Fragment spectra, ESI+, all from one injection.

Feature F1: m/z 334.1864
mz[101.0599]=764[C5H9O2+] mz[109.0650]=389[C7H9O+] mz[111.0442]=190[C6H7O2+] mz[111.0806]=366[C7H11O+] mz[112.0839]=62 mz[113.0599]=999[C6H9O2+] mz[115.0755]=525[C6H11O2+] mz[120.0810]=289 mz[121.0649]=157[C8H9O+] mz[123.0807]=491[C8H11O+] mz[125.0599]=159[C7H9O2+] mz[127.0757]=107[C7H11O2+] mz[131.0705]=520[C6H11O3+] mz[137.0962]=266[C9H13O+] mz[139.0756]=120[C8H11O2+] mz[141.0549]=105[C7H9O3+] mz[141.0912]=137[C8H13O2+] mz[149.0599]=470[C9H9O2+] mz[153.0911]=73[C9H13O2+] mz[155.1069]=107[C9H15O2+] mz[165.0914]=132[C10H13O2+] mz[166.0864]=113[C9H12NO2+] mz[167.0705]=129[C9H11O3+] mz[169.0862]=397[C9H13O3+] mz[171.1015]=202[C9H15O3+] mz[179.1071]=79[C11H15O2+] mz[242.1178]=196 mz[270.1130]=227 mz[287.1752]=65 mz[288.1245]=292 mz[289.1269]=86 mz[289.1546]=84 mz[293.1370]=106 mz[316.1188]=154 mz[318.1027]=80 mz[334.1850]=64[precursor].
ID: Ion formula probably C15H28NO7+. Retention time: 4.5 min.

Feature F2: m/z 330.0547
mz[129.9959]=55[C4H4NO2S+] mz[141.0118]=314[C5H5N2OS+] mz[144.0446]=999[C9H6NO+ from *C(=O)c1c[nH]c2ccccc12] mz[145.0478]=51 mz[169.0069]=126[C6H5N2O2S+] mz[187.0174]=146 mz[268.1544]=35 mz[273.0332]=298[C13H9N2O3S+] mz[274.0366]=27 mz[284.0493]=261[C14H10N3O2S+] mz[285.0522]=24 mz[313.1550]=34 mz[330.0546]=85[precursor].
ID: Likely Indolokine A3, O=C(O)CNC(=O)c1csc(C(=O)c2c[nH]c3ccccc23)n1 (C15H11N3O4S, [M+H]+). Retention time: 4.6 min.
Ranked candidates for C15H11N3O4S [M+H]+: 0.78 Indolokine A3, O=C(O)CNC(=O)c1csc(C(=O)c2c[nH]c3ccccc23)n1; 0.22 other

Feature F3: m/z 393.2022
mz[113.0599]=39 mz[120.0809]=999[C8H10N+] mz[121.0842]=42 mz[123.0806]=26 mz[132.1021]=48[C6H14NO2+] mz[166.0866]=21 mz[182.1179]=158[C10H16NO2+] mz[216.1023]=93[C13H14NO2+] mz[228.1235]=103[C11H18NO4+] mz[234.1128]=207[C13H16NO3+] mz[244.0974]=59[C14H14NO3+] mz[258.1493]=203[C16H20NO2+] mz[259.1527]=22 mz[262.1079]=104[C14H16NO4+] mz[276.1601]=21 mz[286.1438]=43[C17H20NO3+] mz[304.1549]=68[C17H22NO4+] mz[312.1606]=26 mz[346.1658]=34.
ID: Ion formula probably C20H29N2O6+. Another ion of the same compound would help confirm this. Retention time: 4.7 min.

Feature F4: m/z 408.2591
mz[101.0599]=957[C5H9O2+] mz[105.0701]=81[C8H9+] mz[109.0650]=436[C7H9O+] mz[109.1013]=240[C8H13+] mz[111.0441]=249[C6H7O2+] mz[111.0806]=602[C7H11O+] mz[113.0598]=999[C6H9O2+] mz[115.0756]=814[C6H11O2+] mz[119.0855]=87[C9H11+] mz[120.0810]=575 mz[121.1012]=198[C9H13+] mz[123.0806]=661[C8H11O+] mz[125.0597]=224[C7H9O2+] mz[127.0754]=97[C7H11O2+] mz[131.0706]=451[C6H11O3+] mz[137.0962]=247[C9H13O+] mz[139.0754]=131[C8H11O2+] mz[139.1116]=105[C9H15O+] mz[141.0911]=170[C8H13O2+] mz[145.0496]=112[C6H9O4+] mz[151.0758]=72[C9H11O2+] mz[155.1067]=115[C9H15O2+] mz[157.0863]=116[C8H13O3+] mz[165.0915]=141[C10H13O2+] mz[166.0866]=112[C9H12NO2+] mz[169.0862]=279[C9H13O3+] mz[171.1015]=202[C9H15O3+] mz[181.1227]=95[C11H17O2+] mz[248.1280]=106 mz[251.1368]=187 mz[253.1526]=195 mz[278.1389]=159 mz[310.1621]=112 mz[344.9622]=103 mz[362.0813]=74 mz[408.2599]=234[precursor].
ID: Ion formula probably C19H38NO8+. Retention time: 4.7 min.

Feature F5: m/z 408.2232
mz[101.0598]=570[C5H9O2+] mz[109.0650]=624[C7H9O+] mz[109.1012]=123[C8H13+] mz[111.0442]=288[C6H7O2+] mz[111.0806]=527[C7H11O+] mz[113.0598]=999[C6H9O2+] mz[114.0677]=89 mz[115.0755]=774[C6H11O2+] mz[119.0855]=118[C9H11+] mz[120.0810]=507 mz[121.0841]=123 mz[121.1011]=151[C9H13+] mz[123.0806]=632[C8H11O+] mz[125.0598]=291[C7H9O2+] mz[127.0754]=172[C7H11O2+] mz[131.0704]=545[C6H11O3+] mz[137.0960]=260[C9H13O+] mz[139.0752]=97[C8H11O2+] mz[141.0911]=183[C8H13O2+] mz[145.0495]=169[C6H9O4+] mz[155.1066]=117[C9H15O2+] mz[157.0859]=166[C8H13O3+] mz[169.0859]=236[C9H13O3+] mz[171.1017]=215[C9H15O3+] mz[179.1069]=90[C11H15O2+] mz[181.1231]=82[C11H17O2+] mz[210.0503]=293 mz[211.0537]=82 mz[248.1287]=109 mz[251.1366]=128 mz[253.1524]=357 mz[278.1379]=82[C15H20NO4+] mz[310.1628]=122 mz[344.9636]=82 mz[346.1650]=111 mz[366.1290]=135.
ID: Ion formula probably C18H34NO9+. Retention time: 4.8 min.

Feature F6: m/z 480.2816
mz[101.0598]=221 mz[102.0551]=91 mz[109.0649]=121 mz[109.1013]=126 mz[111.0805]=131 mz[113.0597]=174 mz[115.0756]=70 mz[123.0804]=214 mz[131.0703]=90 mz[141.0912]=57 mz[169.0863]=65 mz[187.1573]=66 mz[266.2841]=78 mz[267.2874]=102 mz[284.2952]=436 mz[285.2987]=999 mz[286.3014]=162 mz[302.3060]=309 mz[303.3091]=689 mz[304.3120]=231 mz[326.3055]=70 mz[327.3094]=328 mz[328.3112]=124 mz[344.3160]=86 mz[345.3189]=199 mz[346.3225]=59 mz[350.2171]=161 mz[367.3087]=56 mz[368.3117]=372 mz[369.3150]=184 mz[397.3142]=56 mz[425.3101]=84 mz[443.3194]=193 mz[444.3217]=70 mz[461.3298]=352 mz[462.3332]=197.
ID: Small ions: 169.0863 C9H13O3+, 141.0912 C8H13O2+, 131.0703 C6H11O3+, 123.0804 C8H11O+, 115.0756 C6H11O2+, 113.0597 C6H9O2+, 111.0805 C7H11O+, 109.1013 C8H13+, 109.0649 C7H9O+, 102.0551 C4H8NO2+, 101.0598 C5H9O2+. Formula: undetermined. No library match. Retention time: 6.4 min.

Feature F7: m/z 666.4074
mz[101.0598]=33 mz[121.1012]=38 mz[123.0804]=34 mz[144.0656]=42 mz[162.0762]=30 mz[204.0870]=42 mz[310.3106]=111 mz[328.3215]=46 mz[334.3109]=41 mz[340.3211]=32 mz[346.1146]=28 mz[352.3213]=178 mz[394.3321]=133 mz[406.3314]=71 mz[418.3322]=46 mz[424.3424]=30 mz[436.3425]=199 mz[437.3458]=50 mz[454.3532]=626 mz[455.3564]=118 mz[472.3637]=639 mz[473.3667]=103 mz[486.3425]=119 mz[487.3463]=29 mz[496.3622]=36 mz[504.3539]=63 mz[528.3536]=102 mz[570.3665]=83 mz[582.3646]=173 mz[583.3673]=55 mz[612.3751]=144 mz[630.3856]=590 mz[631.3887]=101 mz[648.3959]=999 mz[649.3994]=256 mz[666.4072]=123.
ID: Precursor loses H2O to 648.3959, 2 H2O to 630.3856, 3 H2O to 612.3751, C6H12O6 to 486.3425. Formula: undetermined. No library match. Retention time: 6.4 min.

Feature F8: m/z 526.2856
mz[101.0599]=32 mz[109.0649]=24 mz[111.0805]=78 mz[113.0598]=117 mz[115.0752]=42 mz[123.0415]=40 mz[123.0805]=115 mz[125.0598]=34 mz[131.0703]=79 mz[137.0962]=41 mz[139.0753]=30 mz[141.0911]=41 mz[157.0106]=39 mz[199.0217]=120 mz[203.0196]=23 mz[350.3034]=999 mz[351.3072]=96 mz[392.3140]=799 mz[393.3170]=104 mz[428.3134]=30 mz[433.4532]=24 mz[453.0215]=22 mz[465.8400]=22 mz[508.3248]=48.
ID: Small ions: 131.0703 C6H11O3+, 123.0805 C8H11O+, 113.0598 C6H9O2+, 111.0805 C7H11O+. Formula: undetermined. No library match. Retention time: 6.5 min.

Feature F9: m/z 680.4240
mz[113.0596]=21 mz[123.0804]=39 mz[144.0657]=22 mz[162.0761]=25 mz[204.0865]=27 mz[324.3264]=74[C21H42NO+] mz[325.3299]=24 mz[342.3375]=44[C21H44NO2+] mz[348.3262]=30 mz[366.3369]=112[C23H44NO2+] mz[390.3359]=21 mz[408.3479]=110[C25H46NO3+] mz[420.3470]=45[C26H46NO3+] mz[450.3582]=123[C27H48NO4+] mz[451.3609]=27 mz[468.3690]=402[C27H50NO5+] mz[469.3722]=110 mz[482.3471]=24 mz[486.3797]=551[C27H52NO6+] mz[487.3832]=101 mz[500.3570]=76[C27H50NO7+] mz[510.3786]=21 mz[518.3699]=54[C27H52NO8+] mz[542.3691]=75[C29H52NO8+] mz[584.3795]=51[C31H54NO9+] mz[596.3803]=110[C32H54NO9+] mz[597.3839]=35 mz[626.3915]=85[C33H56NO10+] mz[644.4015]=486[C33H58NO11+] mz[645.4053]=124 mz[662.4119]=999[C33H60NO12+] mz[663.4155]=279 mz[680.4224]=110[precursor].
ID: Ion formula probably C33H62NO13+. Retention time: 6.7 min.

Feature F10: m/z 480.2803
mz[101.0600]=184[C5H9O2+] mz[109.0649]=90[C7H9O+] mz[109.1012]=72[C8H13+] mz[111.0805]=167[C7H11O+] mz[113.0597]=220[C6H9O2+] mz[115.0754]=159[C6H11O2+] mz[121.1013]=86[C9H13+] mz[123.0416]=82 mz[123.0804]=259[C8H11O+] mz[125.0596]=57[C7H9O2+] mz[125.0960]=45[C8H13O+] mz[131.0705]=46[C6H11O3+] mz[135.1172]=41[C10H15+] mz[137.0573]=75 mz[137.0962]=99[C9H13O+] mz[139.0754]=81[C8H11O2+] mz[141.0911]=62[C8H13O2+] mz[149.0960]=65[C10H13O+] mz[153.0917]=47[C9H13O2+] mz[157.0860]=64[C8H13O3+] mz[169.0862]=58[C9H13O3+] mz[170.0578]=252[C8H10O4+•] mz[181.1224]=58[C11H17O2+] mz[183.1015]=39 mz[185.2355]=43 mz[311.2584]=999[C19H35O3+] mz[312.2617]=113 mz[350.2181]=75[C16H32NO7+] mz[439.1855]=37.
ID: Ion formula probably C22H42NO10+. Retention time: 6.9 min.

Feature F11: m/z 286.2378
mz[198.2218]=999[C13H28N+] mz[199.2251]=92 mz[240.2324]=223[C15H30NO+] mz[241.2359]=24 mz[244.2274]=188[C14H30NO2+] mz[245.2310]=24.
ID: Tentatively 2-acetamidotetradecanoic acid, CCCCCCCCCCCCC(NC(C)=O)C(=O)O or a related isomer (C16H31NO3, [M+H]+). Retention time: 7.4 min.
Ranked candidates for C16H31NO3 [M+H]+: 0.55 2-acetamidotetradecanoic acid, CCCCCCCCCCCCC(NC(C)=O)C(=O)O; 0.45 other

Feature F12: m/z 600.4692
mz[101.0597]=22 mz[111.0806]=24 mz[121.1014]=21 mz[123.0416]=32 mz[123.0805]=42[C8H11O+] mz[131.0704]=32 mz[133.0861]=999[C6H13O3+] mz[134.0894]=37 mz[175.0966]=34 mz[177.1123]=278[C8H17O4+] mz[221.1382]=52[C10H21O5+] mz[283.1757]=23 mz[327.2013]=32 mz[371.2283]=28 mz[415.2544]=131[C18H39O10+].
ID: [M+NH4]+ of C30H62O10; probably Polidocanol, CCCCCCCCCCCCOCCOCCOCCOCCOCCOCCOCCOCCOCCO or a near isomer. Retention time: 7.8 min.
Ranked candidates for C30H62O10 [M+NH4]+: 0.76 Polidocanol, CCCCCCCCCCCCOCCOCCOCCOCCOCCOCCOCCOCCOCCO; 0.24 other

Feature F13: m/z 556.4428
mz[123.0418]=32 mz[123.0804]=34 mz[131.0704]=28 mz[133.0861]=999[C6H13O3+] mz[134.0894]=45 mz[177.1124]=321[C8H17O4+] mz[221.1385]=50[C10H21O5+] mz[239.1494]=21 mz[283.1757]=49[C12H27O7+] mz[327.2015]=60[C14H31O8+] mz[371.2283]=182[C16H35O9+] mz[372.2325]=22.
ID: Tentatively Octaethylene glycol monododecyl ether, CCCCCCCCCCCCOCCOCCOCCOCCOCCOCCOCCOCCO or a related isomer (C28H58O9, [M+NH4]+). Class: Organooxygen compounds. Retention time: 7.8 min.
Ranked candidates for C28H58O9 [M+NH4]+: 0.68 Octaethylene glycol monododecyl ether, CCCCCCCCCCCCOCCOCCOCCOCCOCCOCCOCCOCCO; 0.32 other

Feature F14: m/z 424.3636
mz[123.0418]=29 mz[123.0808]=22 mz[133.0861]=932 mz[134.0895]=38 mz[151.0968]=95[C6H15O4+] mz[177.1124]=172 mz[195.1229]=84[C8H19O5+] mz[239.1493]=999[C10H23O6+] mz[240.1527]=80.
ID: [M+NH4]+ of C22H46O6; probably Laureth-5, CCCCCCCCCCCCOCCOCCOCCOCCOCCO or a near isomer. Retention time: 7.8 min.
Ranked candidates for C22H46O6 [M+NH4]+: 0.44 Laureth-5, CCCCCCCCCCCCOCCOCCOCCOCCOCCO; 0.17 CCCCCCCCCCC(C)OCCOCCOCCOCCOCCO; 0.04 CCCCCCCCCC(CC)OCCOCCOCCOCCOCCO; 0.03 CCCCCCCC(CCCC)OCCOCCOCCOCCOCCO; 0.32 other

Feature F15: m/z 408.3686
mz[100.0474]=28 mz[101.0598]=185[C5H9O2+] mz[107.0704]=42[C4H11O3+] mz[107.0855]=28 mz[109.0648]=74[C7H9O+] mz[109.1012]=47[C8H13+] mz[111.0442]=47[C6H7O2+] mz[111.0805]=112[C7H11O+] mz[113.0598]=183[C6H9O2+] mz[115.0755]=176[C6H11O2+] mz[121.1013]=60[C9H13+] mz[123.0417]=49 mz[123.0805]=208[C8H11O+] mz[123.1171]=35 mz[125.0599]=67[C7H9O2+] mz[127.0753]=36 mz[131.0704]=79[C6H11O3+] mz[133.0861]=390 mz[137.0962]=52[C9H13O+] mz[139.0757]=38 mz[141.0911]=60[C8H13O2+] mz[151.0967]=61[C6H15O4+] mz[155.1069]=40[C9H15O2+] mz[169.0859]=42 mz[171.1019]=29 mz[176.9479]=26 mz[177.1120]=110 mz[179.1066]=63 mz[181.0843]=32 mz[195.1229]=999[C8H19O5+] mz[196.1261]=64 mz[237.1101]=35 mz[239.1493]=67 mz[295.1514]=32 mz[313.6785]=33 mz[313.7209]=27.
ID: Tentatively 2-[2-[2-(2-tetradecoxyethoxy)ethoxy]ethoxy]ethanol, CCCCCCCCCCCCCCOCCOCCOCCOCCO or a related isomer (C22H46O5, [M+NH4]+). Retention time: 7.8 min.
Ranked candidates for C22H46O5 [M+NH4]+: 0.67 2-[2-[2-(2-tetradecoxyethoxy)ethoxy]ethoxy]ethanol, CCCCCCCCCCCCCCOCCOCCOCCOCCO; 0.33 other

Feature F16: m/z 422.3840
mz[101.0599]=22 mz[107.0704]=28 mz[109.0650]=29 mz[109.1012]=26 mz[113.0597]=37 mz[115.0755]=42[C6H11O2+] mz[123.0416]=20 mz[123.0806]=55[C8H11O+] mz[133.0861]=380 mz[134.0894]=28 mz[137.0962]=25 mz[151.0966]=72[C6H15O4+] mz[169.0860]=32 mz[177.1123]=87 mz[195.1229]=999[C8H19O5+] mz[196.1263]=42 mz[239.1493]=44 mz[293.1360]=22 mz[381.1884]=26 mz[422.3786]=111.
ID: Ion C23H52NO5+, likely [M+NH4]+ of C23H48O5; structure open. Class: Organooxygen compounds. Retention time: 8.1 min.
Ranked candidates for C23H48O5 [M+NH4]+: 0.48 2-[2-[2-(2-pentadecoxyethoxy)ethoxy]ethoxy]ethanol, CCCCCCCCCCCCCCCOCCOCCOCCOCCO; 0.52 other

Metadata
Source: Novosphingobium sp. CF614
MS platform: Q Exactive
Preparation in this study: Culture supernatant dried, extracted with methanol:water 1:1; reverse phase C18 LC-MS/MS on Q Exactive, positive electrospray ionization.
Medium: R2A
Material: culture supernatant
Method: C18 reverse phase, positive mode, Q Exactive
Strain: Novosphingobium sp. CF614
Extract: methanol-water (1:1)
Dataset: Populus trees 153 microbial isolates
Repository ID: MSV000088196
